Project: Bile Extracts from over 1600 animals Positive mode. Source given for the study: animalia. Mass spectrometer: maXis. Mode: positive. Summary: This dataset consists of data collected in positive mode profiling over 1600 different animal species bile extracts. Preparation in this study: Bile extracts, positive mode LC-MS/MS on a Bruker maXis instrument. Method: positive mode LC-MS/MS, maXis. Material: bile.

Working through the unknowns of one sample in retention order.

{"spectrumId": "S1", "pepmass": 705.5099, "retentionTimeS": 504, "mz": [109.1005, 184.0724, 191.1050, 209.1134, 223.1360, 235.1219, 261.1459, 277.1261, 282.2694, 309.1713, 325.1598, 333.2298, 334.2411, 347.2157, 349.2307, 365.2196, 395.2425, 519.3932, 605.4375, 703.3975, 703.4403, 703.5178], "abundance": [19, 49, 20, 60, 30, 29, 33, 31, 24, 100, 19, 81, 32, 17, 54, 18, 18, 21, 23, 19, 40, 50], "assignment": ["C8H13+", "C5H15NO4P+", "C12H15O2+", "C7H17N2O5+", "", "", "C16H21O3+", "", "", "", "", "", "", "", "", "", "", "", "C35H62N2O4P+", "", "", ""]}
Best ion formula, uncertain: C37H74N2O8P+. This scan alone may not settle the call.

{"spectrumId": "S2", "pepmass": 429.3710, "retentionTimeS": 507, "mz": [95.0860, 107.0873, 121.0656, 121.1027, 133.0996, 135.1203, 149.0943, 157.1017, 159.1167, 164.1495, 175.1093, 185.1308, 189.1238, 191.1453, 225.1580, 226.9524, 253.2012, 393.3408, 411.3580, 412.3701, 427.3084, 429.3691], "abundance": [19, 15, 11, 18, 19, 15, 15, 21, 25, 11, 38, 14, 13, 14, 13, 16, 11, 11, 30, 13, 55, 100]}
The ion is C29H49O2+.

{"spectrumId": "S3", "pepmass": 519.3625, "retentionTimeS": 507, "mz": [164.1040, 177.1723, 179.1327, 189.1512, 190.0782, 210.0751, 217.1259, 225.1079, 226.0878, 226.1147, 227.1148, 251.0380, 251.0605, 252.0641, 255.2158, 265.1687, 401.3021, 487.4765, 516.5486, 517.3543, 517.4174, 517.4556], "abundance": [5, 4, 4, 4, 4, 4, 7, 100, 6, 20, 9, 5, 5, 4, 5, 4, 5, 4, 6, 8, 5, 4], "assignment": ["", "", "", "", "", "", "", "C10H18NaO4+", "", "", "", "", "", "", "", "", "", "", "", "", "", ""]}
C29H52NaO6+; most likely C29H52O6 as [M+Na]+. No structure assigned. This scan alone may not settle the call.

{"spectrumId": "S4", "pepmass": 627.4550, "retentionTimeS": 509, "mz": [209.1123, 301.2057, 317.2054, 318.2006, 319.2199, 331.2199, 332.2251, 333.2061, 335.1825, 335.2192, 337.2343, 345.1964, 346.1927, 347.2197, 349.2325, 350.2422, 351.2457, 624.0323, 624.4451, 625.3174, 625.4432, 627.4539], "abundance": [5, 5, 14, 6, 13, 26, 7, 20, 9, 9, 4, 14, 4, 12, 100, 20, 6, 4, 4, 5, 20, 56], "assignment": ["", "", "", "", "", "", "", "C20H29O4+", "C19H27O5+", "C20H31O4+", "C20H33O4+", "", "", "C21H31O4+", "C21H33O4+", "", "", "", "", "", "", "C39H63O6+ precursor"]}
Best ion formula, uncertain: C39H63O6+. This scan alone may not settle the call.

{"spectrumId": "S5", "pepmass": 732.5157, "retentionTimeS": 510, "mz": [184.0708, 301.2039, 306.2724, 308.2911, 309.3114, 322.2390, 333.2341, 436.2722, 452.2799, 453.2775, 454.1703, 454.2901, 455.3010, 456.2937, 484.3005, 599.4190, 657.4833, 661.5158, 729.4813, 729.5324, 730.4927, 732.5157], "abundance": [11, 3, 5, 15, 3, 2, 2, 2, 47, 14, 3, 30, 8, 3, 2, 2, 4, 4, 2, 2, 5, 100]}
Best ion formula, uncertain: C39H75NO9P+. This scan alone may not settle the call.

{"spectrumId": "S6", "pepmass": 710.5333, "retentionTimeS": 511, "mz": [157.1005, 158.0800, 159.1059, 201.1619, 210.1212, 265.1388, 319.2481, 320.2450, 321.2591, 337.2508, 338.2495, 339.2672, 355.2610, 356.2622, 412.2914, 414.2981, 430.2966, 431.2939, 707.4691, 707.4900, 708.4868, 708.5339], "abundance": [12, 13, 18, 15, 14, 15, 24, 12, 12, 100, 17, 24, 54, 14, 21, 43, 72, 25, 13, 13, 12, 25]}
Fragments with one fitting formula: 157.1005 C12H13+.

{"spectrumId": "S7", "pepmass": 629.4725, "retentionTimeS": 512, "mz": [165.0943, 209.1084, 301.2054, 317.2058, 319.1633, 319.2224, 331.2237, 332.2215, 333.2003, 333.2384, 335.1776, 335.2166, 336.2189, 347.2248, 349.2306, 350.2330, 351.2353, 626.4205, 626.4612, 627.3469, 627.4553, 629.4728], "abundance": [3, 5, 3, 3, 2, 9, 20, 5, 2, 2, 2, 6, 2, 4, 73, 15, 2, 3, 2, 5, 39, 100], "assignment": ["", "", "", "", "", "", "", "", "", "", "", "", "", "", "C19H34NaO4+", "", "", "", "", "", "", "C37H66NaO6+ precursor"]}
Best ion formula, uncertain: C37H66NaO6+. This ion alone may not settle the call.

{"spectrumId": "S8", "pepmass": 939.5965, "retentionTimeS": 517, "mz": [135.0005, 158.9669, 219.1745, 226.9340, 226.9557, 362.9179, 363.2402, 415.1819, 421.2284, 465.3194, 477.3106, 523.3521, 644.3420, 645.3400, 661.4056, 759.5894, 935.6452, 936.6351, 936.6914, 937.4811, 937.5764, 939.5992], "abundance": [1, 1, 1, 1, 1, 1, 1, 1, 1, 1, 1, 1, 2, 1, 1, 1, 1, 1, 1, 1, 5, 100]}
Best ion formula, uncertain: C51H88O13P+. This scan alone may not settle the call.

{"spectrumId": "S9", "pepmass": 625.4430, "retentionTimeS": 521, "mz": [209.1129, 317.2069, 318.2104, 319.2141, 330.2119, 331.2240, 332.2270, 333.1957, 335.2018, 335.2177, 336.2172, 343.1838, 345.1980, 347.2202, 348.2192, 349.2337, 540.0046, 621.9224, 622.0314, 623.0303, 623.4152, 625.4407], "abundance": [4, 100, 21, 4, 3, 19, 6, 4, 4, 4, 2, 9, 2, 8, 2, 9, 7, 3, 36, 10, 8, 65], "assignment": ["", "C20H29O3+", "", "", "", "C21H31O3+", "", "", "", "C20H31O4+", "", "", "", "C21H31O4+", "", "C21H33O4+", "", "", "", "", "", "C39H61O6+ precursor"]}
Best ion formula, uncertain: C39H61O6+. This spectrum alone may not be enough to confirm it.

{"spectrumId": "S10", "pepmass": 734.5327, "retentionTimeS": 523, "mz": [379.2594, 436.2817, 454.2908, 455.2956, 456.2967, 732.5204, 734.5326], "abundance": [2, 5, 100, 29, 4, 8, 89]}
Tentatively CCCCCC=CCC=CCCCCCCCC(=O)OC1CCC2(C)C(CCC3C2CC(O)C2(C)C(C(C)CCC(=O)NCC(=O)O)CCC32)C1 or a related isomer (C44H73NO6, [M+Na]+). Class: Steroids and steroid derivatives.
Ranked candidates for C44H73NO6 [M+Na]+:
- CCCCCC=CCC=CCCCCCCCC(=O)OC1CCC2(C)C(CCC3C2CC(O)C2(C)C(C(C)CCC(=O)NCC(=O)O)CCC32)C1 (0.70)
- CCCCCC=CCC=CCCCCCCCC(=O)OC1CC2C(CCC3CC(O)CCC32C)C2CCC(C(C)CCC(=O)NCC(=O)O)C12C (in silico) (0.04)
- other (0.26)

{"spectrumId": "S11", "pepmass": 756.5146, "retentionTimeS": 524, "mz": [184.0700, 433.2354, 476.2724, 477.2746, 478.2501, 478.2808, 754.4681, 754.5042, 756.5151], "abundance": [3, 2, 100, 26, 3, 5, 4, 7, 54], "assignment": ["", "", "C23H43NO7P+", "", "", "", "", "", "C41H75NO9P+ precursor"]}
Probably PS 35:2, C41H76NO10P, as [M+H-H2O]+. This scan alone may not settle the call.

{"spectrumId": "S12", "pepmass": 394.3427, "retentionTimeS": 525, "mz": [132.9908, 134.0514, 134.0949, 135.0988, 145.0971, 149.1298, 197.1027, 210.0781, 215.1744, 294.2388, 323.2548, 324.2683, 355.2517, 394.3443], "abundance": [1, 1, 15, 3, 1, 1, 1, 1, 1, 1, 3, 1, 1, 100], "assignment": ["", "", "C9H12N+", "", "", "", "", "", "", "", "", "C23H34N+ loss of C5H10", "", "C28H44N+ precursor"]}
C28H44N+; most likely C28H43N as [M+H]+. No structure assigned. Class: Benzene and substituted derivatives. This scan alone may not settle the call.
Ranked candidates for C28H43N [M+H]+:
- DODPA, CC(C)(C)CC(C)(C)c1ccc(Nc2ccc(C(C)(C)CC(C)(C)C)cc2)cc1 (0.30)
- CCCCCC(C)(C)c1ccc(Nc2ccc(C(C)(C)CCCCC)cc2)cc1 (0.11)
- CCC(C)(C)C(C)(C)c1ccc(Nc2ccc(C(C)(C)C(C)(C)CC)cc2)cc1 (0.04)
- other (0.55)

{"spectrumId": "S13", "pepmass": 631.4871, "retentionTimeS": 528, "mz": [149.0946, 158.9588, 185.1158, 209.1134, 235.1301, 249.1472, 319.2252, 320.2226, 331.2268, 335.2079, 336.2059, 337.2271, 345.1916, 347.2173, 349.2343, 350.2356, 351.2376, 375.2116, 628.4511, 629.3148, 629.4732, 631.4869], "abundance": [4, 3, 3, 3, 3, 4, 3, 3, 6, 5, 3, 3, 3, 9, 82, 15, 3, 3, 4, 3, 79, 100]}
The ion is C37H68NaO6+. This scan alone may not settle the call.

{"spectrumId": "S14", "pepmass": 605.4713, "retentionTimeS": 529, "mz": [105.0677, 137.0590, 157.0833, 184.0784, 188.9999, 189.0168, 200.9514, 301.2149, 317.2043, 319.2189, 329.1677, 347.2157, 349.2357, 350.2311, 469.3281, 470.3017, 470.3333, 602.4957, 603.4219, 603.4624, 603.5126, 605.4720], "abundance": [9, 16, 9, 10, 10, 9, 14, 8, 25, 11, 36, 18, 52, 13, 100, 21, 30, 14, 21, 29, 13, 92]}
Best ion formula, uncertain: C37H65O6+. This scan alone may not settle the call. Much of the strong signal is not assigned to this ion.

{"spectrumId": "S15", "pepmass": 553.3864, "retentionTimeS": 532, "mz": [128.0695, 129.0727, 161.1367, 165.0886, 166.0931, 191.1015, 205.1211, 217.1219, 218.1086, 219.1358, 231.1398, 232.1272, 250.2449, 262.2527, 263.1982, 263.2468, 298.2711, 312.1693, 313.0871, 313.1806, 314.1791, 553.3936], "abundance": [81, 14, 5, 38, 21, 5, 9, 13, 5, 5, 13, 5, 5, 23, 7, 5, 7, 6, 5, 100, 18, 27], "assignment": ["", "", "", "", "", "C10H16NaO2+", "C13H17O2+", "C14H17O2+", "", "", "C12H23O2S+", "", "", "", "", "", "", "", "", "", "", ""]}
Best ion formula, uncertain: C30H58NaO5S+. This scan alone may not settle the call.
Ranked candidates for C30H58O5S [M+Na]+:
- Didodecyl 3,3'-sulphinylbispropionate, CCCCCCCCCCCCOC(=O)CC[S+]([O-])CCC(=O)OCCCCCCCCCCCC (0.24)
- other (0.76)

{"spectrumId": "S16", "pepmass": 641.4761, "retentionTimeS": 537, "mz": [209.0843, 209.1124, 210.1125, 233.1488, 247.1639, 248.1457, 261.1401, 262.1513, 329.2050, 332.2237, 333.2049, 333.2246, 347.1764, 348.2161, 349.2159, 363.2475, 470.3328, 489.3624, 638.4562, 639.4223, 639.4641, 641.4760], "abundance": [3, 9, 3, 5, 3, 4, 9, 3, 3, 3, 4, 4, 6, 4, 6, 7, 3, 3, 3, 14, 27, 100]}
Best ion formula, uncertain: C40H65O6+. This scan alone may not settle the call.

{"spectrumId": "S17", "pepmass": 531.3993, "retentionTimeS": 540, "mz": [158.9624, 184.8798, 189.0516, 190.9229, 200.9259, 226.9463, 232.1273, 233.0748, 234.0824, 235.0586, 247.0934, 248.0991, 265.1046, 266.1102, 467.3546, 498.3611, 513.3011, 513.3893, 514.4003, 515.3830, 529.4691, 531.3969], "abundance": [5, 6, 6, 5, 5, 5, 7, 14, 6, 5, 41, 7, 45, 8, 8, 5, 5, 69, 34, 12, 5, 100], "assignment": ["", "", "C11H9O3+", "", "", "", "", "", "", "C12H11O5+", "C14H15O4+", "", "C14H17O5+", "", "", "", "", "C33H53O4+ loss of H2O", "", "", "", "C33H55O5+ precursor"]}
Tentatively vitamin e succinate, Cc1c(C)c2c(c(C)c1OC(=O)CCC(=O)O)CCC(C)(CCCC(C)CCCC(C)CCCC(C)C)O2 or a related isomer (C33H54O5, [M+H]+). Class: Prenol lipids. This scan alone may not settle the call.
Ranked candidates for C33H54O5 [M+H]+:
- vitamin e succinate, Cc1c(C)c2c(c(C)c1OC(=O)CCC(=O)O)CCC(C)(CCCC(C)CCCC(C)CCCC(C)C)O2 (0.27)
- Cc1c(C)c(OC(=O)CCC(=O)O)c(C)c2c1CCC(C)(CCCC(C)CCCC(C)CCCC(C)C)O2 (0.08)
- COC(=O)CC(=O)Oc1c(C)c(C)c2c(c1C)CCC(C)(CCCC(C)CCCC(C)CCCC(C)C)O2 (0.07)
- other (0.58)

{"spectrumId": "S18", "pepmass": 648.5003, "retentionTimeS": 542, "mz": [202.1220, 335.1507, 336.1576, 337.1581, 349.1655, 350.1704, 351.1792, 352.1881, 362.1729, 364.1886, 365.1887, 366.2032, 404.2221, 570.4282, 614.4540, 615.4626, 616.4677, 617.4685, 630.4872, 631.4915, 632.4922, 648.5041], "abundance": [26, 7, 26, 6, 48, 18, 21, 8, 19, 41, 9, 12, 11, 7, 17, 73, 27, 9, 100, 45, 17, 7], "assignment": ["C13H16NO+", "", "C21H22NO3+", "", "", "", "", "C22H26NO3+", "", "C23H26NO3+", "", "C23H28NO3+", "", "C39H56NO2+ loss of C3H10O2", "C41H60NO3+ loss of CH6O", "", "", "", "C42H64NO3+ loss of H2O", "", "", ""]}
Best ion formula, uncertain: C42H66NO4+.

{"spectrumId": "S19", "pepmass": 736.5471, "retentionTimeS": 543, "mz": [158.9651, 226.9479, 379.2617, 436.2783, 437.2911, 454.2902, 455.2960, 456.2984, 661.5104, 670.4775, 733.5314, 734.5381, 736.5448], "abundance": [2, 2, 3, 9, 3, 100, 33, 4, 2, 3, 3, 10, 96], "assignment": ["", "", "", "C26H39NNaO3+", "", "", "", "", "", "", "", "", "C44H75NNaO6+ precursor"]}
C44H75NNaO6+; most likely C44H75NO6 as [M+Na]+. No structure assigned. This scan alone may not settle the call.
Ranked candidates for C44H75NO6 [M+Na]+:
- CCCCCCCCC=CCCCCCCCC(=O)OC1CCC2(C)C(CCC3C2CC(O)C2(C)C(C(C)CCC(=O)NCC(=O)O)CCC32)C1 (in silico) (0.10)
- CCCCCCCCC=CCCCCCCCC(=O)OC1CC2CC(O)CCC2(C)C2CCC3(C)C(C(C)CCC(=O)NCC(=O)O)CCC3C12 (in silico) (0.03)
- other (0.87)

{"spectrumId": "S20", "pepmass": 613.4767, "retentionTimeS": 546, "mz": [109.0977, 199.1101, 265.0930, 283.2695, 301.2130, 317.2114, 318.2104, 319.2191, 320.2251, 321.2309, 329.2036, 330.1920, 331.2249, 332.2288, 333.1990, 333.2401, 343.2274, 595.4717, 610.3911, 610.4493, 611.4600, 613.4802], "abundance": [2, 7, 2, 2, 4, 7, 5, 13, 6, 7, 8, 3, 13, 4, 3, 6, 2, 2, 3, 5, 16, 100], "assignment": ["", "C14H15O+", "", "", "", "C20H29O3+", "", "C18H32NaO3+", "", "", "C19H30NaO3+", "", "", "", "C18H30NaO4+", "", "", "", "", "", "", "C37H66NaO5+ precursor"]}
Best ion formula, uncertain: C37H66NaO5+. This scan alone may not settle the call.

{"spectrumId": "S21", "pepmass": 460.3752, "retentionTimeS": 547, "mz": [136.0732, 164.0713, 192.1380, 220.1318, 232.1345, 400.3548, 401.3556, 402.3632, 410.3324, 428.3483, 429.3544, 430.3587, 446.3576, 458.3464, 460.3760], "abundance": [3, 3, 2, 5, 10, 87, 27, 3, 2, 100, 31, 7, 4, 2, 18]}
Neutral losses: CH4O to 428.3483, C2H4O2 to 400.3548.

{"spectrumId": "S22", "pepmass": 631.4895, "retentionTimeS": 549, "mz": [158.9567, 200.9534, 209.1142, 218.0735, 226.9499, 249.1439, 251.1258, 301.2002, 331.2211, 333.1978, 339.1837, 345.1987, 346.2111, 347.2206, 349.1504, 349.2331, 350.2380, 353.2277, 628.4371, 628.4908, 629.4716, 631.4880], "abundance": [9, 5, 29, 8, 19, 13, 5, 6, 5, 5, 5, 11, 5, 13, 5, 100, 29, 6, 6, 8, 23, 89], "assignment": ["", "", "C12H17O3+", "", "", "", "C14H19O4+", "C16H29O5+", "", "", "", "", "", "C21H31O4+", "", "C21H33O4+", "", "C20H33O5+", "", "", "", "C39H67O6+ precursor"]}
Best ion formula, uncertain: C39H67O6+.
